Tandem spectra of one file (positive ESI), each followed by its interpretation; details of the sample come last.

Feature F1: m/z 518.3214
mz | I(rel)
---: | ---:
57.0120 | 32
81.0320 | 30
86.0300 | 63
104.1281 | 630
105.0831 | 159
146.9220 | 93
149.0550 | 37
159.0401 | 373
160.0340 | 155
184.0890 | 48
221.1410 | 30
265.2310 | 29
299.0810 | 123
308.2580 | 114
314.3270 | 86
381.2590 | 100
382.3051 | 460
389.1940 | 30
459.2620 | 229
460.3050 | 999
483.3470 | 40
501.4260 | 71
Best ion formula, uncertain: C24H50NNaO7P+. This scan alone may not settle the call. Some main peaks are unassigned, so the spectrum may be mixed. Observed at 16.6 min.

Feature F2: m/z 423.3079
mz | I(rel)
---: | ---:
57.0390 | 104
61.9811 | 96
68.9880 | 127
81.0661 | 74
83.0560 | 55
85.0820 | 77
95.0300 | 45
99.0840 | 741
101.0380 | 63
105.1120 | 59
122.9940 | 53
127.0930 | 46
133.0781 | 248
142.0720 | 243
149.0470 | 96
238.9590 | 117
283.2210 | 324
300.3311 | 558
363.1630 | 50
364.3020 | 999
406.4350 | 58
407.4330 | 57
Composition C23H44NaO5+; not identified further. This scan alone may not settle the call. Some main peaks are unassigned, so the spectrum may be mixed. Observed at 16.7 min.

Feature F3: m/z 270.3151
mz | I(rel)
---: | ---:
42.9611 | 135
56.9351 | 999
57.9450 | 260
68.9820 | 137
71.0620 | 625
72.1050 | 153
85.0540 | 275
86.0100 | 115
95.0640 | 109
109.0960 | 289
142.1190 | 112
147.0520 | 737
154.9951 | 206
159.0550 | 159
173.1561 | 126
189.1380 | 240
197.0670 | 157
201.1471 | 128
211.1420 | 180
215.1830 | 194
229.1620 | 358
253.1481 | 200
Best ion formula, uncertain: C18H40N+. Some main peaks are unassigned, so the spectrum may be mixed. Observed at 16.7 min.

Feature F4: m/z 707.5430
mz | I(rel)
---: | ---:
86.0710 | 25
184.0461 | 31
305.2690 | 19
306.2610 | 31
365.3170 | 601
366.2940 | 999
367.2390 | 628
C40H76NaO8+; most likely C20H38O4 as [2M+Na]+. No structure assigned. This ion alone may not settle the call. Estimated probability 0.72. Observed at 16.7 min.

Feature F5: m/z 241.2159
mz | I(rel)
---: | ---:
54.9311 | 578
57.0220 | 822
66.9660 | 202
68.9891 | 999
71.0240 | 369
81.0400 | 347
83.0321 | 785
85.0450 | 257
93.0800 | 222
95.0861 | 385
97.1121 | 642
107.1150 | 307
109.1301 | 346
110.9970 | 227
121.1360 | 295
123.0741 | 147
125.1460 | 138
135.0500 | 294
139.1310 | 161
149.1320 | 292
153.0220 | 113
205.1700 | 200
Composition C15H29O2+; not identified further. This scan alone may not settle the call. Some main peaks are unassigned, so the spectrum may be mixed. Observed at 16.7 min.

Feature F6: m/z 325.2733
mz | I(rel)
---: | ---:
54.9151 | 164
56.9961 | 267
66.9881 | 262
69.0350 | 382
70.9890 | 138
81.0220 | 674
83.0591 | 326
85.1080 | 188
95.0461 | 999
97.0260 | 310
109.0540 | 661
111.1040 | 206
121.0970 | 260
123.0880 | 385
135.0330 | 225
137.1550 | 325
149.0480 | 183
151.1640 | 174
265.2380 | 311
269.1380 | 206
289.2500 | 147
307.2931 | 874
Composition C20H37O3+; not identified further. This scan alone may not settle the call. Some main peaks are unassigned, so the spectrum may be mixed. Observed at 16.7 min.

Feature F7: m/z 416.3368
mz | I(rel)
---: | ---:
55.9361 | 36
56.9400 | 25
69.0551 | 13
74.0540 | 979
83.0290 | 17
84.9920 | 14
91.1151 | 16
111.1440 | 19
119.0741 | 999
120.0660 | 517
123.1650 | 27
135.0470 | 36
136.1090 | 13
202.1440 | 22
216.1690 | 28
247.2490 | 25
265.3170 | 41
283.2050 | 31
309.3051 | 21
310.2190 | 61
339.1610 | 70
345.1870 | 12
Best ion formula, uncertain: C23H46NO5+. Observed at 16.7 min.

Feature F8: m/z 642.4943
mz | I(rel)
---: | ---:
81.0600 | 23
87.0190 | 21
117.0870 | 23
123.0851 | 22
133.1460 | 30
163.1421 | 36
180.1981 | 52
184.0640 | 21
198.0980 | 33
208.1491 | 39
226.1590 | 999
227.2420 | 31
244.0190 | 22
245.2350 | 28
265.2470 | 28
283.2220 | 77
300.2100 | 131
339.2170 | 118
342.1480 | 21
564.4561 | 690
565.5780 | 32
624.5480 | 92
Tentatively the lipid HexCer 30:2;O2 (C36H67NO8, [M+H]+). This scan alone may not settle the call. Estimated probability 0.69. Observed at 16.7 min.
Fragment ions: 226.1590 C16H20N+; 339.2170 C22H29NO2+•

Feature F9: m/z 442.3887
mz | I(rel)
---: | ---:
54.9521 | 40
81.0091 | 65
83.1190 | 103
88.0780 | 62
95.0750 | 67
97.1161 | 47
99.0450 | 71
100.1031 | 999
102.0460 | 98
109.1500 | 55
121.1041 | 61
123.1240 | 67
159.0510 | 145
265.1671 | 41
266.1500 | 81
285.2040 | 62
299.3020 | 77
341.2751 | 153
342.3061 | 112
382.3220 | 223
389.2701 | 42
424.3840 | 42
Best ion formula, uncertain: C26H52NO4+. Some main peaks are unassigned, so the spectrum may be mixed. Observed at 16.7 min.

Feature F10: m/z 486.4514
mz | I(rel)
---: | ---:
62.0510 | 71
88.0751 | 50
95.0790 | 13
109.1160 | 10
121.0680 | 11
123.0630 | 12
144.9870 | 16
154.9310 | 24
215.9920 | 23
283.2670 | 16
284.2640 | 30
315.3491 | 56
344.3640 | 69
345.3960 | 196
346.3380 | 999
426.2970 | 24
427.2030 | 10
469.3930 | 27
Best ion formula, uncertain: C29H60NO4+. This scan alone may not settle the call. Some main peaks are unassigned, so the spectrum may be mixed. Observed at 16.7 min.

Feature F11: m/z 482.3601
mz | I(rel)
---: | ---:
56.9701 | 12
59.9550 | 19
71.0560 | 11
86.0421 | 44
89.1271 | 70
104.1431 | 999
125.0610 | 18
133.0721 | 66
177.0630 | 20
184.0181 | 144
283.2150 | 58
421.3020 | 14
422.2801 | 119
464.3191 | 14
Composition C24H53NO6P+; not identified further. This scan alone may not settle the call. Some main peaks are unassigned, so the spectrum may be mixed. Observed at 16.7 min.

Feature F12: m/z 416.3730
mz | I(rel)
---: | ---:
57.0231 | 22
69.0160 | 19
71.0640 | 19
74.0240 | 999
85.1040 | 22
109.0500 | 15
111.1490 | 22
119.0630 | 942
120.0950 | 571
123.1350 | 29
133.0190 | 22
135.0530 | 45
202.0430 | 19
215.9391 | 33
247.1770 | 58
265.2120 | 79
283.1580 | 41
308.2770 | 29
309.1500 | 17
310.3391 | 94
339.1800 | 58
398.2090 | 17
Best ion formula, uncertain: C24H50NO4+. Some main peaks are unassigned, so the spectrum may be mixed. Observed at 16.7 min.

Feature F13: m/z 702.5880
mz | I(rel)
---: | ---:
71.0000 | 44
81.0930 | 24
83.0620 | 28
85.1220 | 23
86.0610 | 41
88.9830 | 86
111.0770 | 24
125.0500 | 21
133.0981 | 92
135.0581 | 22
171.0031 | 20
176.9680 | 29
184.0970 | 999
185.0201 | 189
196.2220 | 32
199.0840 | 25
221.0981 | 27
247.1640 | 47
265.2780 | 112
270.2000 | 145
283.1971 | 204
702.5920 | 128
C40H80NO8+; most likely C20H38O4 as [2M+NH4]+. No structure assigned. This ion alone may not settle the call. Estimated probability 0.73. Observed at 16.7 min.
Fragment ions: 184.0970 C9H14NO3+; 702.5920 precursor

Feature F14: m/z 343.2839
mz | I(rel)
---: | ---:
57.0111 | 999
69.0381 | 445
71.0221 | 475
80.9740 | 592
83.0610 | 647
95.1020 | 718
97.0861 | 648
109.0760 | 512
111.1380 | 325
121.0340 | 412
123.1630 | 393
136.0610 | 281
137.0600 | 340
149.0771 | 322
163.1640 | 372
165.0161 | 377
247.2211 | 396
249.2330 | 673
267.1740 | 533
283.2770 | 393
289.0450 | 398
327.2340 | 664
Best ion formula, uncertain: C20H39O4+. This scan alone may not settle the call. Some main peaks are unassigned, so the spectrum may be mixed. Observed at 16.7 min.

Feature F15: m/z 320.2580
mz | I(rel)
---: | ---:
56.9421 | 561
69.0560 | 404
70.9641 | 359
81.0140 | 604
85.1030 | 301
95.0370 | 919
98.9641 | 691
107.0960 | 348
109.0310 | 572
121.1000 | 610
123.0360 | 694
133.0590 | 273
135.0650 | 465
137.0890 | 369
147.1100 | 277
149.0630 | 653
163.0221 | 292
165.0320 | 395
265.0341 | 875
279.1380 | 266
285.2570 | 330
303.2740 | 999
Best ion formula, uncertain: C20H34NO2+. Some main peaks are unassigned, so the spectrum may be mixed. Observed at 16.7 min.

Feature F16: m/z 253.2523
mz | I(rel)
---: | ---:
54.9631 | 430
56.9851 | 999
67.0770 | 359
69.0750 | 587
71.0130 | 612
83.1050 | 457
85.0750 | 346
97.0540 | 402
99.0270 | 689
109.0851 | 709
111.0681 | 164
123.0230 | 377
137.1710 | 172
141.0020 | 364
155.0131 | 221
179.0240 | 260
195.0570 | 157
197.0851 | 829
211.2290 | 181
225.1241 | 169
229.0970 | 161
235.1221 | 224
No annotation. Observed at 16.7 min.

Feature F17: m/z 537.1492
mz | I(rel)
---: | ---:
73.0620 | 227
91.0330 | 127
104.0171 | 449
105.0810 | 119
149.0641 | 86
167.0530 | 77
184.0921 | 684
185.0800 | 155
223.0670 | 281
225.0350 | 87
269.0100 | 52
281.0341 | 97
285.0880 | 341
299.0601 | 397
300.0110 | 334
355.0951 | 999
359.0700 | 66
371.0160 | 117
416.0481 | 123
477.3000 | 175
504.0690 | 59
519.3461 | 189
Reads as siloxane background ion. This scan alone may not settle the call. Estimated probability 0.93. Observed at 16.7 min.

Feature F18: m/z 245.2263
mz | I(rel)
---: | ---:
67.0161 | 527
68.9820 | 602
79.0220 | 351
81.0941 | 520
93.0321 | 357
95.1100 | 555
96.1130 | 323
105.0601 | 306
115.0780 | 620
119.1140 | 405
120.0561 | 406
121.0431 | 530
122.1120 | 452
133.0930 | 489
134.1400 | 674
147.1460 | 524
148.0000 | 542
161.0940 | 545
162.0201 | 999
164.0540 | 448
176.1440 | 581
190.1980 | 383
Best ion formula, uncertain: C18H29+. This ion alone may not settle the call. Some main peaks are unassigned, so the spectrum may be mixed. Observed at 16.7 min.

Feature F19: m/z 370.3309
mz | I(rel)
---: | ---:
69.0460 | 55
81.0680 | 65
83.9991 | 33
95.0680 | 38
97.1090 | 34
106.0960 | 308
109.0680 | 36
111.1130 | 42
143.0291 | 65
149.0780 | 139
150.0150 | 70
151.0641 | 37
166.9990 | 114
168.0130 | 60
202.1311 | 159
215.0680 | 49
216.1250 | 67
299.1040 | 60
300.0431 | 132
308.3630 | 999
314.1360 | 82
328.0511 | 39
Best ion formula, uncertain: C22H44NO3+. This scan alone may not settle the call. Some main peaks are unassigned, so the spectrum may be mixed. Observed at 16.7 min.

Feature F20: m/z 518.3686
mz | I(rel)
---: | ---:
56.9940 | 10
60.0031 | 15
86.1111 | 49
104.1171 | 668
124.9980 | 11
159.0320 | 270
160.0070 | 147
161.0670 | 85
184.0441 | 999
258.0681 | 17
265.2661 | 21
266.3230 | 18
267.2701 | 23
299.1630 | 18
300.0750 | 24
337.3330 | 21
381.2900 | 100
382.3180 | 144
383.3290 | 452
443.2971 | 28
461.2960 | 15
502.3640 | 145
Best ion formula, uncertain: C27H52NO8+. This ion alone may not settle the call. Observed at 16.8 min.

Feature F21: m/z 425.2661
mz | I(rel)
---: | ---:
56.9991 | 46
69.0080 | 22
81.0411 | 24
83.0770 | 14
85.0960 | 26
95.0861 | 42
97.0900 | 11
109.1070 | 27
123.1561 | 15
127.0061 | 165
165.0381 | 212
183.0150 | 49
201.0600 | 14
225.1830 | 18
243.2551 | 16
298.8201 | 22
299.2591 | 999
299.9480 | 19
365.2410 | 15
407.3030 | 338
Composition C20H42O7P+; not identified further. This scan alone may not settle the call. Observed at 16.8 min.

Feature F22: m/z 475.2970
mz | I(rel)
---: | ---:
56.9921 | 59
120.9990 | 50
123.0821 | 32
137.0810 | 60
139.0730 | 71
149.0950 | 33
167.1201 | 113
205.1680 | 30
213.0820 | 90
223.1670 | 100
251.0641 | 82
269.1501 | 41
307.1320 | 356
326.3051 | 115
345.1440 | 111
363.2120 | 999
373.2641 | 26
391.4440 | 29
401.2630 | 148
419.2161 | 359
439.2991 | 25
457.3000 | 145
Best ion formula, uncertain: C28H44O4P+. This scan alone may not settle the call. Some main peaks are unassigned, so the spectrum may be mixed. Observed at 16.8 min.

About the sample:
Source: Homo sapiens
Mass spectrometer: Orbitrap Eclipse
Study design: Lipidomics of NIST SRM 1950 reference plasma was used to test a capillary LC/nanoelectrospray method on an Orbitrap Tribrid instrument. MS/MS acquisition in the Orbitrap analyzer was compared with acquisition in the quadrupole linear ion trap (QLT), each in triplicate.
Method: MS/MS in quadrupole linear ion trap
Material: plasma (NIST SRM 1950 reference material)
Dataset: Maximizing MS/MS Acquisition for Lipidomics Using Capillary Separation and Orbitrap Tribrid Mass Spectrometer
Keywords: lipidomics, nanoLC, tribrid instrument
Repository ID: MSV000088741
